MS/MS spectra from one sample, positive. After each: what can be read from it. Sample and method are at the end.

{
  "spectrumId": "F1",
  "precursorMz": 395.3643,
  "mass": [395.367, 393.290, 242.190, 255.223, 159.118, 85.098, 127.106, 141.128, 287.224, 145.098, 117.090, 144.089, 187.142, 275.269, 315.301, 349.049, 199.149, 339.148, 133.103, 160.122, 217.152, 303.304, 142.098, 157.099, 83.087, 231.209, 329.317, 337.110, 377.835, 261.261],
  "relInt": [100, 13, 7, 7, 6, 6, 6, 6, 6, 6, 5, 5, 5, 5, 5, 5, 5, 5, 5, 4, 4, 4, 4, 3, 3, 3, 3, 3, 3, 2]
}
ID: Best ion formula, uncertain: C29H47+. A better scan would help confirm this. tR 510 s.

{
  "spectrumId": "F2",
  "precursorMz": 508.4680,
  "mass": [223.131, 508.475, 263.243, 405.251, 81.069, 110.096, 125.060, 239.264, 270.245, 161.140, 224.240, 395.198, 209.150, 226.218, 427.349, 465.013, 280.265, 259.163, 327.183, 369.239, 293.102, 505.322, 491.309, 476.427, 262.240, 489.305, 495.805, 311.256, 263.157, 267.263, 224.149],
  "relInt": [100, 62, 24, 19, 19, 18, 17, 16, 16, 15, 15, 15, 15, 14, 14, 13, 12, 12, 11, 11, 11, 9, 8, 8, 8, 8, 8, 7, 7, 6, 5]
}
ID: Tentatively the lipid Cer 32:1;O3 (C32H63NO4, [M+H-H2O]+). A better scan would help confirm this. tR 511 s.
Annotated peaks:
81.069 C6H9+
110.096 C7H12N+
125.060 C7H9O2+
223.131 C13H19O3+
226.218 C14H28NO+
280.265 C18H34NO+
311.256 C19H35O3+
508.475 C32H62NO3+ precursor

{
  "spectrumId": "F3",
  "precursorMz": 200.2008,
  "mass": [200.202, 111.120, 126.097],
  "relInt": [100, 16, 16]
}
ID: Ion formula C12H26NO+; adduct and structure open. A better scan would help confirm this. tR 512 s.

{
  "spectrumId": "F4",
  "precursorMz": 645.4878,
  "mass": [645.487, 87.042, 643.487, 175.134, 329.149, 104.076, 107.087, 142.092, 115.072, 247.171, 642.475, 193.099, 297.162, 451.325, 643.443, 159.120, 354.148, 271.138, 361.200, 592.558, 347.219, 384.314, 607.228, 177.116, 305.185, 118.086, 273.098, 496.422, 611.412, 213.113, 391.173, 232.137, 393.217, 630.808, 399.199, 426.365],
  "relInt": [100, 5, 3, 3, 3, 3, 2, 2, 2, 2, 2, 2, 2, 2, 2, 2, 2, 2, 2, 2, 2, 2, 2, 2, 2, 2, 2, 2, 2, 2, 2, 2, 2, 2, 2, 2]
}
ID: Best ion formula, uncertain: C34H70NaO9+. Another ion of the same compound would help confirm this. tR 513 s.

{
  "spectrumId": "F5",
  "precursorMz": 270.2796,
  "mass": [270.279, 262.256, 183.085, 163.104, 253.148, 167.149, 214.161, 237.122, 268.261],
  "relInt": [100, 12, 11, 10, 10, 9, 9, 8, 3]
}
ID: Best ion formula, uncertain: C17H36NO+. A better scan would help confirm this. tR 516 s.

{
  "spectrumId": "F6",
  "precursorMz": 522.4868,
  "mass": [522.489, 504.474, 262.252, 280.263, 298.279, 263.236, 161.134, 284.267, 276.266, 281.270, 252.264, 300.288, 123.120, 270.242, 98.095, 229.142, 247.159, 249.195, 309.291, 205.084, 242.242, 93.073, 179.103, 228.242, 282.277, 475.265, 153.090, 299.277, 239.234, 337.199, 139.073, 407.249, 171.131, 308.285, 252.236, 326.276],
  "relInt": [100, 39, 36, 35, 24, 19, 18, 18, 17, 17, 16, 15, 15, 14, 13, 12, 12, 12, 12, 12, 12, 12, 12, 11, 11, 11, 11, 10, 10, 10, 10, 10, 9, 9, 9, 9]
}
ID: Probably Cer 33:2;O2, C33H63NO3, as [M+H]+. tR 519 s.

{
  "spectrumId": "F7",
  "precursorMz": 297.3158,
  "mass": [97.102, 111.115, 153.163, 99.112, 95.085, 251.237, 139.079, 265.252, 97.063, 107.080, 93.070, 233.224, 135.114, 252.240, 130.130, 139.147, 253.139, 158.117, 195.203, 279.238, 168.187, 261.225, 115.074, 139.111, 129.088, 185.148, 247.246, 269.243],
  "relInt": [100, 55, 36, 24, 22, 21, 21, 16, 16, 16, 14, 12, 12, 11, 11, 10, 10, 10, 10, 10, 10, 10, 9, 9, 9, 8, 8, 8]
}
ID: Ion C20H41O+, likely [M+H]+ of C20H40O; structure open. tR 520 s.

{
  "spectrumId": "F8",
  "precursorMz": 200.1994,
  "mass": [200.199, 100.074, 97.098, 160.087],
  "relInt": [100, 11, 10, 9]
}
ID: Best ion formula, uncertain: C12H26NO+. tR 521 s.

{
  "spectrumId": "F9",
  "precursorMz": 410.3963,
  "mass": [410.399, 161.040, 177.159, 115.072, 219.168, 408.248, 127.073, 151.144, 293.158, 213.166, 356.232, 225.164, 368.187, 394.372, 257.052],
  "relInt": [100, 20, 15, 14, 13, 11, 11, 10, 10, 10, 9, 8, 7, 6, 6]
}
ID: Best ion formula, uncertain: C26H52NO2+. A better scan would help confirm this. tR 522 s.

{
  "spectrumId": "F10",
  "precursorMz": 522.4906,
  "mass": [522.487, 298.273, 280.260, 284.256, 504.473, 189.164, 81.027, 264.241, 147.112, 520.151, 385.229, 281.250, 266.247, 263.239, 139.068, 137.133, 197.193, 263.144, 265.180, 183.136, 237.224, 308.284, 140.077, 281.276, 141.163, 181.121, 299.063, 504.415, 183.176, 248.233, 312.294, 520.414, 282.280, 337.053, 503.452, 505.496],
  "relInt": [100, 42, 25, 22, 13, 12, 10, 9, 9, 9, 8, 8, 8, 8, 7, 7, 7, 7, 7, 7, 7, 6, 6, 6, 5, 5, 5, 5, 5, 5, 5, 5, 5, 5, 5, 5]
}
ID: Ion formula C33H64NO3+; adduct and structure open. A better scan would help confirm this. tR 522 s.

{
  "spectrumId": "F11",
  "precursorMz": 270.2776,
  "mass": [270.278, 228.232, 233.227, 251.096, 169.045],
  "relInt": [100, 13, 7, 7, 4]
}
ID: Ion C17H36NO+, likely [M+H]+ of C17H35NO; structure open. tR 523 s.

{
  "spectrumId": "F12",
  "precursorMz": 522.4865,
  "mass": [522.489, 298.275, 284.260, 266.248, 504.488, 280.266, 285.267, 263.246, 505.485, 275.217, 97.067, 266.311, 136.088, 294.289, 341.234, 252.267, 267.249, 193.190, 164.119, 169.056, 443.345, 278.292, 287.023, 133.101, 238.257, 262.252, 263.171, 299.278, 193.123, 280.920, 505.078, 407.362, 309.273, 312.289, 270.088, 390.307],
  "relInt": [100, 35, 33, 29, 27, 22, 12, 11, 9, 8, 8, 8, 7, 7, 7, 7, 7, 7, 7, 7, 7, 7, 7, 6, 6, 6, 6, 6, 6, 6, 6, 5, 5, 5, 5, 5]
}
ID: Ion formula C33H64NO3+; adduct and structure open. A better scan would help confirm this. tR 523 s.

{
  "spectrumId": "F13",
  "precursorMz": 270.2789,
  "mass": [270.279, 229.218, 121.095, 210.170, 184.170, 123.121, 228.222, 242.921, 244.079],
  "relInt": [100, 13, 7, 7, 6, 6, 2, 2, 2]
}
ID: Best ion formula, uncertain: C17H36NO+. A better scan would help confirm this. tR 524 s.

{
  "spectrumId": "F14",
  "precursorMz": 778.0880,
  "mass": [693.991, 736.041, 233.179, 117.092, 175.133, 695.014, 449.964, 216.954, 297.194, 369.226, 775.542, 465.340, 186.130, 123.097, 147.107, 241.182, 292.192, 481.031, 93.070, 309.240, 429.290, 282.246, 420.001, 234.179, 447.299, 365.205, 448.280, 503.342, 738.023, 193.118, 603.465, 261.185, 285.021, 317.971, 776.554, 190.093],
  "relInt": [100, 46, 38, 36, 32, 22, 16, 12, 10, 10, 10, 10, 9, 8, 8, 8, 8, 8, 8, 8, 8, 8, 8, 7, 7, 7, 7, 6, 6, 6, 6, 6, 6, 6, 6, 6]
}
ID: Losses from the precursor: C3H6 to 736.041. Low-mass fragments fit 117.092 C6H13O2+, 93.070 C7H9+. No confident formula. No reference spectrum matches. tR 526 s.

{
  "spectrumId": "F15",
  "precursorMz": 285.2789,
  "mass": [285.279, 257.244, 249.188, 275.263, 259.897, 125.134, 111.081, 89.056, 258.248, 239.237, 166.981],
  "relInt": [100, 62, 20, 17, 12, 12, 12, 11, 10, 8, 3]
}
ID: Ion formula C18H37O2+; adduct and structure open. A better scan would help confirm this. tR 529 s.

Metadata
Species: Homo sapiens
Mass spectrometer: maXis
Preparation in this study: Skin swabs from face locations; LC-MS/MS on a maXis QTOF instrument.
Treatment: Colgate facial cleanser
Material: facial skin swab
Time: day 14, 24 hours after use
Study: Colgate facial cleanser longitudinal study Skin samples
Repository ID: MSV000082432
